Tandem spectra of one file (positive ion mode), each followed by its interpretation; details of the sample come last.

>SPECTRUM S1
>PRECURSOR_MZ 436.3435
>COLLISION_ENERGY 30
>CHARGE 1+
  71.0857,15 <C5H11+>
  113.1330,3
  149.0239,100 <C8H5O3+>
  167.0347,23 <C8H7O4+>
$$$$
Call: C26H46NO4+; most likely C26H42O4 as [M+NH4]+. No structure assigned. Likely class: Benzene and substituted derivatives. RT = 3.5 min.
Possible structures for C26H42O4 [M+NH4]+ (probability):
  11% Dinonyl phthalate, CCCCCCCCCOC(=O)c1ccccc1C(=O)OCCCCCCCCC
  5% Octyl decyl phthalate, CCCCCCCCCCOC(=O)c1ccccc1C(=O)OCCCCCCCC
  4% 1-O-heptyl 2-O-undecyl benzene-1,2-dicarboxylate, CCCCCCCCCCCOC(=O)c1ccccc1C(=O)OCCCCCCC
  3% bis(2-ethylheptyl) benzene-1,2-dicarboxylate, CCCCCC(CC)COC(=O)c1ccccc1C(=O)OCC(CC)CCCCC
  77% not listed

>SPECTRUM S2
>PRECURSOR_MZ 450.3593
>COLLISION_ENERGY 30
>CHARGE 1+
  71.0859,13 <C5H11+>
  100.0218,11
  109.0075,10
  137.0608,21 <C8H9O2+>
  149.0237,100 <C8H5O3+>
  167.0347,22 <C8H7O4+>
$$$$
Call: Best ion formula, uncertain: C27H48NO4+. Likely class: Benzene and substituted derivatives. RT = 3.5 min

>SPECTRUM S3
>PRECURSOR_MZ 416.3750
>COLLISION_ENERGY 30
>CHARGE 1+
  117.0556,40 <C5H9O3+>
  119.0861,97 <C9H11+>
  120.0894,32
  129.0553,58 <C6H9O3+>
  147.0291,26
  147.0659,100 <C6H11O4+>
  339.2916,25 <C21H39O3+ (C3H11NO lost)>
  413.8943,30
$$$$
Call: Best ion formula, uncertain: C24H50NO4+. RT = 3.5 min

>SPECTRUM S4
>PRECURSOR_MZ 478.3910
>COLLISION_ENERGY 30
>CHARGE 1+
  71.0857,4
  88.1124,100 <C5H14N+>
$$$$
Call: Best ion formula, uncertain: C29H52NO4+. RT = 3.5 min

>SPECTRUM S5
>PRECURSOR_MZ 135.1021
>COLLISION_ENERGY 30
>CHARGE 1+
  73.0649,100 <C4H9O+ (C2H6O2 lost)>
  111.7275,45
  124.5743,53
$$$$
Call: C6H15O3+; most likely C6H14O3 as [M+H]+. No structure assigned. Likely class: Organooxygen compounds. A better scan would help confirm this. RT = 3.6 min.
Possible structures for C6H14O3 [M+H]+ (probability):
  29% 2-(2-Ethoxyethoxy)ethanol, CCOCCOCCO
  71% not listed

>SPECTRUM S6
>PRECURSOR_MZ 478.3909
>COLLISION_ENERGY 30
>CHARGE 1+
  71.0857,4 <C5H11+>
  88.1124,100 <C5H14N+>
$$$$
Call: Best ion formula, uncertain: C29H52NO4+. RT = 3.7 min

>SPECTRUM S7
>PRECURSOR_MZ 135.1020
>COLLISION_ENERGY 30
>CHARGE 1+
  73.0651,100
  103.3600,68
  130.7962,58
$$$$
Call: Ion formula C6H15O3+; adduct and structure open. A better scan would help confirm this. Much of the strong signal is not assigned to this ion. RT = 3.7 min

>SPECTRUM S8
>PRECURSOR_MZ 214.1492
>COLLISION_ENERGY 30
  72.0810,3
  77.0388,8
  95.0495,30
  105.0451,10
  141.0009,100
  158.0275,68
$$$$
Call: Formula: undetermined. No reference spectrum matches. The spectrum may be mixed. RT = 3.7 min

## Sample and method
Sample origin: Homo sapiens
Acquired on: Thermo Q Exactive Plus Orbitrap
Study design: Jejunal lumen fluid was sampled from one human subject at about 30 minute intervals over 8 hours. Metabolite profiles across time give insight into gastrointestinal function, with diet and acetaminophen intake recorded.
Method: CSH, positive mode
Material: jejunum lumen supernatant
Time: time point 13
Sample metadata: factor: Time point 13
Project: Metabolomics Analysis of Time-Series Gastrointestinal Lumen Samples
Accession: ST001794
